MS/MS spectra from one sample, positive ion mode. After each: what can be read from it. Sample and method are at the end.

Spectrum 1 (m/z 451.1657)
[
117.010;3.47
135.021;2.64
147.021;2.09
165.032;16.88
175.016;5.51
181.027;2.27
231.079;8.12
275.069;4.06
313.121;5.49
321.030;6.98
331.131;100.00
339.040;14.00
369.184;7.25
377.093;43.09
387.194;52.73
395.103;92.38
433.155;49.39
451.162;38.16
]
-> Mass differences fit H2O to 433.155, C4H8 to 395.103. Formula candidates: C19H33O8P2+ 0.45. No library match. RT = 3.2 min

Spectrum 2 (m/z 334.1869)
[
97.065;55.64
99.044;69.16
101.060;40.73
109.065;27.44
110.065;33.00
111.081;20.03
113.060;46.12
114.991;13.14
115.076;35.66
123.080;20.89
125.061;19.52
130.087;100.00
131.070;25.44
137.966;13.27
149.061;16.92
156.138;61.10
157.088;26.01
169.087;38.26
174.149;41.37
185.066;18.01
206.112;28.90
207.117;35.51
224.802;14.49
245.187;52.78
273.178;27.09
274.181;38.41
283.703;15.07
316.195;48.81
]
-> Best ion formula, uncertain: C15H28NO7+. A better scan would help confirm this. Confidence 0.86. RT = 3.3 min.
Assigned peaks: m/z 185.066 C5H13O7+ | m/z 174.149 C9H20NO2+ | m/z 169.087 C9H13O3+ | m/z 156.138 C9H18NO+ | m/z 149.061 C9H9O2+ | m/z 131.070 C6H11O3+ | m/z 125.061 C7H9O2+ | m/z 123.080 C8H11O+ | m/z 115.076 C6H11O2+ | m/z 113.060 C6H9O2+ | m/z 111.081 C7H11O+ | m/z 109.065 C7H9O+ | m/z 101.060 C5H9O2+ | m/z 99.044 C5H7O2+ | m/z 97.065 C6H9O+

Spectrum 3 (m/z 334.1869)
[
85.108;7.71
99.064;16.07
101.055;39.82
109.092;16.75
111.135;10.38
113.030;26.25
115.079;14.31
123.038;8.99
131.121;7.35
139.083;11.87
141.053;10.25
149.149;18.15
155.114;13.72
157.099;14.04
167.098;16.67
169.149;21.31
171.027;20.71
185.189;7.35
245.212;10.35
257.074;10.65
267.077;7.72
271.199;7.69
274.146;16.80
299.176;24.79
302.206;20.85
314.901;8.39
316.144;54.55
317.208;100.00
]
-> Best ion formula, uncertain: C15H28NO7+. A better scan would help confirm this. Much of the strong signal is not assigned to this ion. RT = 3.3 min

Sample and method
Mass spectrometer: LTQ Velos ETD
Method: LC-MS/MS lipidomics, positive mode
Run type: pooled QC
Title: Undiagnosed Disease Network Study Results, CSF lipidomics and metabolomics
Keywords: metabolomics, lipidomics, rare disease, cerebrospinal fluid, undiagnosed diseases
